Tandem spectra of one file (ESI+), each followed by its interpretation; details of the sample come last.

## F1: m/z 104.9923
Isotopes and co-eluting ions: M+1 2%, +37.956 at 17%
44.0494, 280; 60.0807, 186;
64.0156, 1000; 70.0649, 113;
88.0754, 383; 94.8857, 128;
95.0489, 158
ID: No confident formula. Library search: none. RT 11.8 min. Collision energy 35.

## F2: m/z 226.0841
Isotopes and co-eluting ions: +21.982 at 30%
45.9892, 44; 56.9646, 48;
60.0806, 122 [C3H10N+]; 70.0649, 72 [C4H8N+];
71.0727, 59; 86.0962, 1000 [C5H12N+];
91.0540, 65 [C7H7+]; 96.0806, 155 [C6H10N+];
97.0838, 60; 98.9839, 59 [H4O4P+];
99.1249, 46; 102.9680, 367;
104.1068, 165 [C5H14NO+]; 120.9784, 86;
124.9996, 269 [C2H6O4P+]; 167.0101, 144 [C4H8O5P+ loss of C3H9N];
184.0729, 107 [C5H15NO4P+ loss of C2H2O]; 226.0838, 173 [C7H17NO5P+ (precursor)]
ID: Ion formula probably C7H17NO5P+. RT 11.9 min. Collision energy 35.
Chance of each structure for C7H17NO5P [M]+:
  2-[acetyloxy(hydroxy)phosphoryl]oxyethyl-trimethylazanium, CC(=O)OP(=O)(O)OCC[N+](C)(C)C (11%)
  2-[hydroxy(2-oxoethoxy)phosphoryl]oxyethyl-trimethylazanium, C[N+](C)(C)CCOP(=O)(O)OCC=O (8%)
  other (81%)

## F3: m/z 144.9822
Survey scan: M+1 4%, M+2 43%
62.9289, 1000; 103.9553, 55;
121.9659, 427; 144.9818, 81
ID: Likely inorganic or metal-containing ion. RT 11.8 min. Collision energy 35.

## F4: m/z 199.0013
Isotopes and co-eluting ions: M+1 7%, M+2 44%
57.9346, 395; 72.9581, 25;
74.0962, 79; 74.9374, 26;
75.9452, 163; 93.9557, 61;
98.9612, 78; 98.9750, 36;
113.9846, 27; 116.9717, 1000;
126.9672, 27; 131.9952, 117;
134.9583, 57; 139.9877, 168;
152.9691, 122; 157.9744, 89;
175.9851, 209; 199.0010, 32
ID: Likely inorganic or metal-containing ion. RT 11.8 min. Collision energy 35.

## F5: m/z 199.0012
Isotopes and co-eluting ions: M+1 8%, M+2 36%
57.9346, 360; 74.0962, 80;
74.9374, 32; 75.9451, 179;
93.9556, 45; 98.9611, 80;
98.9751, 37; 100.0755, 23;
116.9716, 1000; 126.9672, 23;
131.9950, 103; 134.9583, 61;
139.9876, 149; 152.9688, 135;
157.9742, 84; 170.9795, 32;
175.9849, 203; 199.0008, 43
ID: Likely inorganic or metal-containing ion. RT 11.9 min. Collision energy 35.

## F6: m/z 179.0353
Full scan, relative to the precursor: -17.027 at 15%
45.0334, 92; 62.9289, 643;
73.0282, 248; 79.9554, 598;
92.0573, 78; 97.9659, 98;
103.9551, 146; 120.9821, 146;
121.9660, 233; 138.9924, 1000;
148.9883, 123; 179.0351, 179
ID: Low-mass fragments fit 73.0282 C3H5O2+, 45.0334 C2H5O+. No confident formula. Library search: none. RT 11.9 min. Collision energy 35.

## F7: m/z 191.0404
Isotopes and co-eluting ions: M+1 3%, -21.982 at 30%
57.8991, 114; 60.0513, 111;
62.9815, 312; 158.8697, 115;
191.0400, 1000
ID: Likely inorganic or metal-containing ion. RT 11.8 min. Collision energy 35.

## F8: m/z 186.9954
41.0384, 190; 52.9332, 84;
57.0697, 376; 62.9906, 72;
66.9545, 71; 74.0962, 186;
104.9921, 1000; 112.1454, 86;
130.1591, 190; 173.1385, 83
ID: No confident formula. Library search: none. RT 11.9 min. Collision energy 35.

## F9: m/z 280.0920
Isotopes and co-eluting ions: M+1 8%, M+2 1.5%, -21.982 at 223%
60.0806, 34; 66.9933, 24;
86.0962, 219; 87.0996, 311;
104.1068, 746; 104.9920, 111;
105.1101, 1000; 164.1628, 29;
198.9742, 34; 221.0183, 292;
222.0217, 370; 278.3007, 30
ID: The ion is C8H20NNaO6P+. Much of the strong signal is not assigned to this ion. RT 11.8 min. Collision energy 35.

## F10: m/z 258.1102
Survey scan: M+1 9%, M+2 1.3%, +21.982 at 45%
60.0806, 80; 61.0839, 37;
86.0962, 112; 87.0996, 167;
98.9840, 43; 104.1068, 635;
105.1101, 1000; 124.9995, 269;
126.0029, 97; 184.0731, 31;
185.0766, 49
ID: The ion is C8H21NO6P+. Much of the strong signal is not assigned to this ion. RT 11.8 min. Collision energy 35.

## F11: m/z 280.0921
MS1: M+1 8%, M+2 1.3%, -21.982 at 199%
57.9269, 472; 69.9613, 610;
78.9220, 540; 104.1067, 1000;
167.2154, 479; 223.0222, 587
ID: [M+Na]+ of C8H20NO6P; best candidate, uncertain: Glycero-3-phosphocholine, C[N+](C)(C)CCOP(=O)([O-])OCC(O)CO. Much of the strong signal is not assigned to this ion. RT 11.9 min. Collision energy 35.

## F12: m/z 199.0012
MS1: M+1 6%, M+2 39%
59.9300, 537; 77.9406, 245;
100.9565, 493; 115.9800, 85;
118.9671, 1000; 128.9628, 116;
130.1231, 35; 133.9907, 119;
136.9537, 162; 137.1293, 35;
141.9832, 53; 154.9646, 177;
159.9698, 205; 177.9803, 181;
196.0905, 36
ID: Likely inorganic or metal-containing ion. RT 11.8 min. Collision energy 35.

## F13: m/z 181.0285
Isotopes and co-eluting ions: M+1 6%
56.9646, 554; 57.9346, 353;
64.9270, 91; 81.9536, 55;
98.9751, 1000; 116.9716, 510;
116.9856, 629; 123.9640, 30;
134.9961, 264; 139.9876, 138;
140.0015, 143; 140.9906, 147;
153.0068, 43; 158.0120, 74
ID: Likely inorganic or metal-containing ion. RT 11.9 min. Collision energy 35.

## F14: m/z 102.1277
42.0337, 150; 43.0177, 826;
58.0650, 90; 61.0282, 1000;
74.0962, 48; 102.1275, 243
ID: The ion is C6H16N+. Much of the strong signal is not assigned to this ion. RT 11.9 min. Collision energy 35.

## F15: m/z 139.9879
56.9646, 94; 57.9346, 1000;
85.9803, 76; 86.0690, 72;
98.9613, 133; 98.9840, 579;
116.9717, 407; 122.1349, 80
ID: Likely inorganic or metal-containing ion. The spectrum may be mixed. RT 11.9 min. Collision energy 35.

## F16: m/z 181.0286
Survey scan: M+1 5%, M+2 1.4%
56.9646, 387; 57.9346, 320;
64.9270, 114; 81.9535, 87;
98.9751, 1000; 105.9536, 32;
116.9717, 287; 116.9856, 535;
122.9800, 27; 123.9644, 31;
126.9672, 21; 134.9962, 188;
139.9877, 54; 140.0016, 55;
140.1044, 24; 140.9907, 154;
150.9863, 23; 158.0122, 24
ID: Likely inorganic or metal-containing ion. RT 11.8 min. Collision energy 35.

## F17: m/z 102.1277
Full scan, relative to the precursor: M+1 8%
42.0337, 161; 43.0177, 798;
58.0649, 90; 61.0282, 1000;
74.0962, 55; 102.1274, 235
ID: The ion is C6H16N+. Much of the strong signal is not assigned to this ion. RT 11.8 min. Collision energy 35.

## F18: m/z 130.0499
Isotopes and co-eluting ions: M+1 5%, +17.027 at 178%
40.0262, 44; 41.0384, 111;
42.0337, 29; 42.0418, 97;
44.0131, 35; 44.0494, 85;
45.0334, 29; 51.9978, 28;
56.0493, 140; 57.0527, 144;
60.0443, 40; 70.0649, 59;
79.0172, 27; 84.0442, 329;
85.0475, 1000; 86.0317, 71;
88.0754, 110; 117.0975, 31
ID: The ion is C5H8NO3+. Much of the strong signal is not assigned to this ion. RT 11.9 min. Collision energy 35.

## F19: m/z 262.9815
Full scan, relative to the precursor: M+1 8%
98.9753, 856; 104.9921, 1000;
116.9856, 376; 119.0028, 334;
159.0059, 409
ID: Likely inorganic or metal-containing ion. This scan alone may not settle the call. RT 11.8 min. Collision energy 35.

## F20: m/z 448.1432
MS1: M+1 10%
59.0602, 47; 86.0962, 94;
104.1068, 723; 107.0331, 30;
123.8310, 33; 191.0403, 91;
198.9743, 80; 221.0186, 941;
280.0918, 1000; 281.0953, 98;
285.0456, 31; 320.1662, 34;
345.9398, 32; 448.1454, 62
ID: Low-mass fragments fit 104.1068 C5H14NO+, 86.0962 C5H12N+. Often a marker: 104.1068 (choline); isomers are possible. No confident formula. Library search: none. RT 11.9 min. Collision energy 35.

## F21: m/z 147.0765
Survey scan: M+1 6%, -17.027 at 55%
41.0385, 53 [C3H5+]; 56.0493, 111 [C3H6N+ loss of C2H5NO3];
64.9271, 240; 84.0442, 1000 [C4H6NO+ loss of CH5NO2];
101.0707, 23; 105.9536, 34;
123.9641, 69; 130.0496, 186 [C5H8NO3+ loss of NH3]
ID: Likely Glutamine, NC(=O)CCC(N)C(=O)O (C5H10N2O3, [M+H]+). Likely class: Carboxylic acids and derivatives. RT 11.8 min. Collision energy 35.
Chance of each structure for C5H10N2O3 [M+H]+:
  Glutamine, NC(=O)CCC(N)C(=O)O (90%)
  other (10%)

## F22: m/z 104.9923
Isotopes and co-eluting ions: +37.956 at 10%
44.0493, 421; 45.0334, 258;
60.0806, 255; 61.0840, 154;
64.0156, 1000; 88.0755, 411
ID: No confident formula. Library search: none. RT 11.9 min. Collision energy 35.

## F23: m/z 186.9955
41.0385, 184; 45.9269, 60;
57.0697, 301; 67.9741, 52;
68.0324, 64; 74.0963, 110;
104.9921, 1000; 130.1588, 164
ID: No confident formula. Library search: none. RT 11.8 min. Collision energy 35.

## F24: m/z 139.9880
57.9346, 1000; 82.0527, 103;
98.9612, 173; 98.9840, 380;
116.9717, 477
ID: Likely inorganic or metal-containing ion. The spectrum may be mixed. RT 11.8 min. Collision energy 35.

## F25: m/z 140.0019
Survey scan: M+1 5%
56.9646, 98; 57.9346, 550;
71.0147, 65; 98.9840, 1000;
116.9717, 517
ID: Likely inorganic or metal-containing ion. RT 11.8 min. Collision energy 35.

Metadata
Organism: Homo sapiens
Mass spectrometer: Thermo Orbitrap Fusion Lumos Tribrid
Study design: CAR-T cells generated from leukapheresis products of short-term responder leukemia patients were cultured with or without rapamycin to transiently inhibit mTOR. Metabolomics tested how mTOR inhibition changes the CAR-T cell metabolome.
Method: HILIC positive mode
Health: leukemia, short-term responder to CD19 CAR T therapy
Material: CAR-T cells
Treatment: untreated control
Dataset: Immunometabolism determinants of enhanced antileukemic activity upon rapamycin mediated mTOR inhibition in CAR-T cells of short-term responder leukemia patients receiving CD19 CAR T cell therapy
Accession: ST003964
